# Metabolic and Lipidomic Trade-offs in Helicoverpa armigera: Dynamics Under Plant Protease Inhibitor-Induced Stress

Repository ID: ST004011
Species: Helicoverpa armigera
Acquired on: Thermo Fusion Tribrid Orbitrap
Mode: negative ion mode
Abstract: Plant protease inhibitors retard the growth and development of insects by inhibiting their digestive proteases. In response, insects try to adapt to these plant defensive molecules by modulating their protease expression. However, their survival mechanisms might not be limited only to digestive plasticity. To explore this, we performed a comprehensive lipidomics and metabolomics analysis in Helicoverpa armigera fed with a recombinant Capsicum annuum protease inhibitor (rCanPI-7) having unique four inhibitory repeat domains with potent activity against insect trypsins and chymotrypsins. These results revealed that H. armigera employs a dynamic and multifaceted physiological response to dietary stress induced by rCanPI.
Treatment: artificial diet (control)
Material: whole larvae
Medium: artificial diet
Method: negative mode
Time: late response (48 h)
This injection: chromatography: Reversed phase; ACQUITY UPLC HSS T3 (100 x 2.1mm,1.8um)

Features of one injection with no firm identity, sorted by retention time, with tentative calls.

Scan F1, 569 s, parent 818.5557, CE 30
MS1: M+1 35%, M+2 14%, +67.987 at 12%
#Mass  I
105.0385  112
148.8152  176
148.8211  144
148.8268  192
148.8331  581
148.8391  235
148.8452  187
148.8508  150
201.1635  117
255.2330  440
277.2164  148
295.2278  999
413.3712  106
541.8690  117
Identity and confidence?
Likely the lipid PC 34:2;O (C42H80NO9P, [M+HCOO]-).

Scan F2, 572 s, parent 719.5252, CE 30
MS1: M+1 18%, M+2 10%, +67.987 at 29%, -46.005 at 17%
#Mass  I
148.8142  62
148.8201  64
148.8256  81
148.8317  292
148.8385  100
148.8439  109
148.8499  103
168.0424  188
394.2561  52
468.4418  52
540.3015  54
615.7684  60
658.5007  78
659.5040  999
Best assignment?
Ion formula probably C41H71N2O8-. Another ion of the same compound would help confirm this.
Annotated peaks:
- 168.0424: C8H8O4-•
- 468.4418: C29H58NO3-
- 658.5007: C40H68NO6- (CH3NO2 lost)
- 659.5040: C39H67N2O6- (C2H4O2 lost)

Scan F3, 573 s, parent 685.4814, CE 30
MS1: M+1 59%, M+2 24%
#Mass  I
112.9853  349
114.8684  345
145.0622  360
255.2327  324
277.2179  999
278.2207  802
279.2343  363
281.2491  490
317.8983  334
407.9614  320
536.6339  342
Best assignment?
Likely CCCCCC=CCC=CCCCCCCCC(=O)OC(COC(=O)CCCCCCCCCCCCCCC)COP(=O)(O)OC or a close isomer (C38H71O8P, [M-H]-).

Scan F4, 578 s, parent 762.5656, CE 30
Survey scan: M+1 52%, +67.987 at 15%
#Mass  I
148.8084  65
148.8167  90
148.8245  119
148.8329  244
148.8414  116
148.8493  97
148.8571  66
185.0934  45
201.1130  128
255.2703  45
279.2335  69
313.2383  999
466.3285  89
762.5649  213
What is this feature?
A weak lead: PE O-34:1, C39H78NO7P, [M+CH3COO]-.
Annotated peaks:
- 201.1130: C10H17O4-
- 255.2703: C17H35O-
- 279.2335: C18H31O2-
- 313.2383: C18H33O4-
- 466.3285: C23H49NO6P-
- 762.5649: precursor

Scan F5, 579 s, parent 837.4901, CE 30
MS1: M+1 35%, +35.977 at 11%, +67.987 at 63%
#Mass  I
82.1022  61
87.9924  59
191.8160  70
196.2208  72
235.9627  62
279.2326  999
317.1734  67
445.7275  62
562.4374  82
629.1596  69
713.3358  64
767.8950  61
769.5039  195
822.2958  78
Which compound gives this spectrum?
Ion formula probably C43H75NaO12P-.
Annotated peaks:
- 279.2326: C18H31O2-

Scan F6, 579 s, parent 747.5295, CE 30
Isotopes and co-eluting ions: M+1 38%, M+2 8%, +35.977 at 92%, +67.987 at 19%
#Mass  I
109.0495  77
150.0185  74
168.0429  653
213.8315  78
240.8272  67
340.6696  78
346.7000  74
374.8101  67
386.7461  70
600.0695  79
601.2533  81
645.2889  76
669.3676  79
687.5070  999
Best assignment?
Ion formula probably C39H76N2O9P-.
Annotated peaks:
- 168.0429: C4H11NO4P-
- 687.5070: C37H72N2O7P- (C2H4O2 lost)

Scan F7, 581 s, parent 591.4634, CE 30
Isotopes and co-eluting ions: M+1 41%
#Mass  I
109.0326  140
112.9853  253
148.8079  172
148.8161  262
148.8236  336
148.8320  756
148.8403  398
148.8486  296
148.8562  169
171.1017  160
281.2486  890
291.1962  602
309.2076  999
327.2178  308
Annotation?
Ion formula C36H63O6-; adduct and structure open. Much of the strong signal is not assigned to this ion.

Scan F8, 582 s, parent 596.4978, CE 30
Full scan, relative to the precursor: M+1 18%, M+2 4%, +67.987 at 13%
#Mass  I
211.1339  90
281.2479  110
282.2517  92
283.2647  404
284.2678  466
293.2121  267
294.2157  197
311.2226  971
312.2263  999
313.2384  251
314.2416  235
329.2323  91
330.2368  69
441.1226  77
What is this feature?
Ion C36H67O6-, likely [M-H]- of C36H68O6; structure open. Class: Fatty Acyls. The selected precursor is its M+1 isotope peak.

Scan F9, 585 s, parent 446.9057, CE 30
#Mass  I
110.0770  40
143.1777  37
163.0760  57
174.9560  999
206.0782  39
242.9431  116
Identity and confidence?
Likely inorganic or metal-containing ion. The spectrum may be mixed.

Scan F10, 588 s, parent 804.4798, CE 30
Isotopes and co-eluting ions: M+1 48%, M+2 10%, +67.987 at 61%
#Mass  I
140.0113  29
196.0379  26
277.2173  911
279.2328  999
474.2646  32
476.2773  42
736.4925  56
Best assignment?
Likely the lipid PE 36:5 (C41H72NO8P, [M-H+HCOONa]-). Another ion of the same compound would help confirm this.
Annotated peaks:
- 277.2173: C18H29O2-
- 279.2328: C18H31O2-

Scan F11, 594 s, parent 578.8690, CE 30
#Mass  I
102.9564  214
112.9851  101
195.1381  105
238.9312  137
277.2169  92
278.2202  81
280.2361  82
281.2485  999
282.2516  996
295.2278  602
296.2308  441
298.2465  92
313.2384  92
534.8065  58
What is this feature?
Likely inorganic or metal-containing ion. This scan alone may not settle the call. The spectrum may be mixed.

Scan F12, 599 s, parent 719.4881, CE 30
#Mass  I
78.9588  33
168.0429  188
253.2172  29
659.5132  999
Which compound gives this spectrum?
Candidate ion formulas, none certain: C38H72O10P- 0.74. The first would be C38H73O10P as [M-H]-. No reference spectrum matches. The spectrum may be mixed.

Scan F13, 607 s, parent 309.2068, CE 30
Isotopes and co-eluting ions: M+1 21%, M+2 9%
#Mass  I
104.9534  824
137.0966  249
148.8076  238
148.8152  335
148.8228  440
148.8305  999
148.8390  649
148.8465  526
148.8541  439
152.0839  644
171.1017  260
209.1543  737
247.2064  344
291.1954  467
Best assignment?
Ion formula C18H29O4-; adduct and structure open. Much of the strong signal is not assigned to this ion.

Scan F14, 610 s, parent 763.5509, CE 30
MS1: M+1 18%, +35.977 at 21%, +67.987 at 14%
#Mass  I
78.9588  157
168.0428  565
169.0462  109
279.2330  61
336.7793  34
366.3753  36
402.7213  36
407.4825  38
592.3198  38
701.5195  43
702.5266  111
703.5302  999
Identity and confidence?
A weak lead: SM 34:2;O3, C39H77N2O7P, [M+HCOO]-. The selected precursor is its M+2 isotope peak.

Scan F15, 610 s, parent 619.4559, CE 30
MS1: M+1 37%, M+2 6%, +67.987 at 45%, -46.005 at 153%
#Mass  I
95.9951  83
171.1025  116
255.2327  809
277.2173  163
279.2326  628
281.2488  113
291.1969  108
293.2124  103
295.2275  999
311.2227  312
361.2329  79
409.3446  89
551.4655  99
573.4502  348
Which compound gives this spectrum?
Ion formula probably C37H63O7-. Another ion of the same compound would help confirm this.
Annotated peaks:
- 171.1025: C9H15O3-
- 255.2327: C16H31O2-
- 277.2173: C18H29O2-
- 279.2326: C18H31O2-
- 281.2488: C18H33O2-
- 291.1969: C18H27O3-
- 293.2124: C18H29O3-
- 295.2275: C18H31O3-
- 311.2227: C18H31O4-
- 573.4502: C36H61O5- (CH2O2 lost)

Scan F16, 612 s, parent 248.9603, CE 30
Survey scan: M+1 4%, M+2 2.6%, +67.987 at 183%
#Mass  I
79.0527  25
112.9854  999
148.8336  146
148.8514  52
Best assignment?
Likely inorganic or metal-containing ion.

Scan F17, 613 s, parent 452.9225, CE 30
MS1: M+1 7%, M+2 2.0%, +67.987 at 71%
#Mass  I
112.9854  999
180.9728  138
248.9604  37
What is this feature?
Likely inorganic or metal-containing ion.

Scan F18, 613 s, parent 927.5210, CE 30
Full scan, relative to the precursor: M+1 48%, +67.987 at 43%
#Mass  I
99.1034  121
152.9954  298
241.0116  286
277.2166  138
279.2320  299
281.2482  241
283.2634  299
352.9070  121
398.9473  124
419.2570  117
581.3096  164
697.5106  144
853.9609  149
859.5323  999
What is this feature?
A weak lead: PI 36:3, C45H81O13P, [M-H+HCOONa]-. Another ion of the same compound would help confirm this.
Annotated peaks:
- 281.2482: C18H33O2-
- 283.2634: C18H35O2-

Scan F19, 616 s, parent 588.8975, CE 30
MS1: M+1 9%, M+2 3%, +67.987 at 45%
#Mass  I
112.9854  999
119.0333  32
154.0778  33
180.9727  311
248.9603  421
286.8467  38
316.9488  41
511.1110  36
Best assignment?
Likely inorganic or metal-containing ion.

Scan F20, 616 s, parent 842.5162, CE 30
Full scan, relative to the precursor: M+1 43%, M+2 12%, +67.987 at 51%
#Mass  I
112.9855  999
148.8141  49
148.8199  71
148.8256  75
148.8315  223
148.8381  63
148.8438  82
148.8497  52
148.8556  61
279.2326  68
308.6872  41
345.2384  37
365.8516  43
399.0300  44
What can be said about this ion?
Ion formula probably C42H78NNaO12P-. Another ion of the same compound would help confirm this.
Annotated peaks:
- 112.9855: C2H2NaO4-
- 279.2326: C18H31O2-

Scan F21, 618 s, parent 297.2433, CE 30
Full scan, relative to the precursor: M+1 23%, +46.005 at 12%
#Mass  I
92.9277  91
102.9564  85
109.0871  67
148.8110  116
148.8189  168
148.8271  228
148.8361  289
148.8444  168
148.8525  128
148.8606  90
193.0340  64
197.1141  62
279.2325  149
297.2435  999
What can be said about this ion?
Ion formula C18H33O3-; adduct and structure open. May be an in-source fragment.

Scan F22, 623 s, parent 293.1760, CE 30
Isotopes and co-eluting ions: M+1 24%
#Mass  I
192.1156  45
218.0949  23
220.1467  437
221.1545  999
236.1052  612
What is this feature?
Candidate ion formulas, none certain: C17H25O4- 0.87. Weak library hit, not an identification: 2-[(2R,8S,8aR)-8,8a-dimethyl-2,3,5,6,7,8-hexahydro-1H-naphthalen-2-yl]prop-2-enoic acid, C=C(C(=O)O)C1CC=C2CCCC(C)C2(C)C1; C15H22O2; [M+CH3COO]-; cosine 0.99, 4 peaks.

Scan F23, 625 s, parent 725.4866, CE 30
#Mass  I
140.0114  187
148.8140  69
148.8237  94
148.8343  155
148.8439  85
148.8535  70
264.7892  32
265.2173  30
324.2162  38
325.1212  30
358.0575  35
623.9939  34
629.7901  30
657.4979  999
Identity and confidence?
Ion formula probably C37H71N2NaO8P-. Another ion of the same compound would help confirm this.

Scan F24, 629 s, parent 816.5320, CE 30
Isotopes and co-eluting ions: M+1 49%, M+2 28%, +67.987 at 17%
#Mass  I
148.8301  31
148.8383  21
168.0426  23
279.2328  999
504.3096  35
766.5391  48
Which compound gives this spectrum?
Ion formula probably C44H80ClNO8P-.
Annotated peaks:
- 279.2328: C18H31O2-

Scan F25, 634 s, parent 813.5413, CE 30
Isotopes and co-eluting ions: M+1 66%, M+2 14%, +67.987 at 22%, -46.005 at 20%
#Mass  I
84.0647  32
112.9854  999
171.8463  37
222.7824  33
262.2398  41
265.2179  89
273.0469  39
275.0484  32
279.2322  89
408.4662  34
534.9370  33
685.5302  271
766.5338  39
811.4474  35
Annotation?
Ion formula probably C41H79N2NaO10P-. Another ion of the same compound would help confirm this.
Annotated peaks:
- 112.9854: C2H2NaO4-
- 262.2398: C14H32NO3-
- 265.2179: C17H29O2-

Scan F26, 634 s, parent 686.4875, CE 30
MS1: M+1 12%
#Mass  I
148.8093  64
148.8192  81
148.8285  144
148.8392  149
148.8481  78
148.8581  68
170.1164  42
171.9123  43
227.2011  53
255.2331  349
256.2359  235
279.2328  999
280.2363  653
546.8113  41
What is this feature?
[M-H]- of C38H71O8P; a weak lead is CCCCCCCC=CCCCCCCCC(=O)OCC(COP(=O)(O)OC)OC(=O)CCCCCCCC=CCCCCCCC or something close to it. Class: Glycerophospholipids. The selected precursor is its M+1 isotope peak.

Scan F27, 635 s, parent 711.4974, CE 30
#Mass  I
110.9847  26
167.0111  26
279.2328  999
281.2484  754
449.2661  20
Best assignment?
No formula scored well. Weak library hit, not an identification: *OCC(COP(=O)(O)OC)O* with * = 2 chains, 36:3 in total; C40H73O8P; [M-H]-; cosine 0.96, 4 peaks. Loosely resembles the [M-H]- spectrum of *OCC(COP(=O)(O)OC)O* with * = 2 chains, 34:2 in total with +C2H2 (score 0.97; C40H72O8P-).

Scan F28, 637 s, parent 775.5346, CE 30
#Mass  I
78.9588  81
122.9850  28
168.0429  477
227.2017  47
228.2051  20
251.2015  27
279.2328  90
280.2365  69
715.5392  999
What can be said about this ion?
Ion formula C41H77NO10P-; adduct and structure open. The selected precursor is its M+1 isotope peak. The spectrum may be mixed.

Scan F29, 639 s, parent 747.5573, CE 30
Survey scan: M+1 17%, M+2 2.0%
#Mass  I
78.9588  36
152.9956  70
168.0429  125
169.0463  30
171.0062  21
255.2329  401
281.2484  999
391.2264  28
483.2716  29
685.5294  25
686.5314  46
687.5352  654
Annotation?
A weak lead: SM 34:2;O2, C39H77N2O6P, [M+HCOO]-. The selected precursor is its M+2 isotope peak.
